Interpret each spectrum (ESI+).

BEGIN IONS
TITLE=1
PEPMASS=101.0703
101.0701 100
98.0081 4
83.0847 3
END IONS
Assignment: Best ion formula, uncertain: C4H9N2O+. A better scan would help confirm this. RT = 10.1 min

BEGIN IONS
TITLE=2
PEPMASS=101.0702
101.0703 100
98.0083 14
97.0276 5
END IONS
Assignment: Best ion formula, uncertain: C4H9N2O+. A better scan would help confirm this. RT = 9.5 min

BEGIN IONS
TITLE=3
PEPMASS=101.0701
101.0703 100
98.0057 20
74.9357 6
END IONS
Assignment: Best ion formula, uncertain: C4H9N2O+. A better scan would help confirm this. RT = 10.0 min

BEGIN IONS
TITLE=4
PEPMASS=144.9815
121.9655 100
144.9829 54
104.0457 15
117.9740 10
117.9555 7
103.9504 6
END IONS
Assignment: Reads as inorganic or metal-containing ion. (p = 0.80). RT = 10.6 min

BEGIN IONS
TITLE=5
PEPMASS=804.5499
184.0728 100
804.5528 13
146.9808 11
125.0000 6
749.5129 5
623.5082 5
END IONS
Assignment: Ion C46H79NO8P+, likely [M+H]+ of C46H78NO8P; structure open. Likely class: Glycerophospholipids. A better scan would help confirm this. (p = 0.90). RT = 10.2 min

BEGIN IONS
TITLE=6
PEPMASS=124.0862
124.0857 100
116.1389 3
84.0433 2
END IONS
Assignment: Composition C6H10N3+; not identified further. A better scan would help confirm this. RT = 10.0 min

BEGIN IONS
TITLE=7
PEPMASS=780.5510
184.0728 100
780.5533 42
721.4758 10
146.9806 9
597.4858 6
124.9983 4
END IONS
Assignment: Neutral losses: C3H9N to 721.4758. Main product ions: 721.4758 C39H71NaO8P+, 146.9806 C2H5NaO4P+. Best ion formula, uncertain: C42H80NNaO8P+. Likely class: Glycerophospholipids. (p = 0.62). RT = 10.1 min

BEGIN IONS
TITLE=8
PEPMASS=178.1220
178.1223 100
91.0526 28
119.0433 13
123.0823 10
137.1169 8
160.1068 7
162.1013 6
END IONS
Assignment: Best ion formula, uncertain: C11H16NO+. RT = 10.7 min

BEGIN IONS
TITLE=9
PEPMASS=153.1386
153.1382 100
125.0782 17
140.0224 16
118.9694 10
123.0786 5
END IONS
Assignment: Best ion formula, uncertain: C9H17N2+. A better scan would help confirm this. RT = 10.4 min

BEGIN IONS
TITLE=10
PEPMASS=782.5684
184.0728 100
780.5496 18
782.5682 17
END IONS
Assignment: Best ion formula, uncertain: C44H81NO8P+. Likely class: Glycerophospholipids. (p = 0.70). RT = 9.8 min

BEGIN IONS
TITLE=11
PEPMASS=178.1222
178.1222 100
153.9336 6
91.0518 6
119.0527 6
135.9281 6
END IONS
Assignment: Composition C11H16NO+; not identified further. A better scan would help confirm this. RT = 10.1 min

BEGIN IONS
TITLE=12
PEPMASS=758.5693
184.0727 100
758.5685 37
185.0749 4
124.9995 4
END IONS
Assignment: Fragment formulas: 184.0727 C5H15NO4P+, 124.9995 C2H6O4P+. Tentatively the lipid PC 34:2 (C42H80NO8P, [M+H]+). (p = 0.54). RT = 10.1 min

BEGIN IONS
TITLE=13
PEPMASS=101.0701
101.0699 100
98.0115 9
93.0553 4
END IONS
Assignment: Best ion formula, uncertain: C4H9N2O+. A better scan would help confirm this. RT = 10.6 min

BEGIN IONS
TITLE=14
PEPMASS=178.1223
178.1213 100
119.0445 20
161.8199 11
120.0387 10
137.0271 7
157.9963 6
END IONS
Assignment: Best ion formula, uncertain: C11H16NO+. RT = 9.6 min

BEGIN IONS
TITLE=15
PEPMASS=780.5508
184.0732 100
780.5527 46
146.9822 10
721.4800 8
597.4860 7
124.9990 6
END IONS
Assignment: Best ion formula, uncertain: C42H80NNaO8P+. (p = 0.62). RT = 10.6 min

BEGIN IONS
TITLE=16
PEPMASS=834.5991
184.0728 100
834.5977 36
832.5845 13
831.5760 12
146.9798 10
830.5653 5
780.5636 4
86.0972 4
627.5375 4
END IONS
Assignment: Fragments: 780.5636 C48H79NO5P+, 184.0728 C5H15NO4P+, 86.0972 C5H12N+. Ion C48H85NO8P+, likely [M+H]+ of C48H84NO8P; structure open. Likely class: Glycerophospholipids. (p = 0.96). RT = 10.5 min

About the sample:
Source: Mus musculus
Instrument: maXis
Study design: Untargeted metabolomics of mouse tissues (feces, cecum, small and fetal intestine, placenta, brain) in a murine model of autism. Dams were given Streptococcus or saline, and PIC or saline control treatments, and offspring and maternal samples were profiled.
Data set: CalTech murine model autism study
Keywords: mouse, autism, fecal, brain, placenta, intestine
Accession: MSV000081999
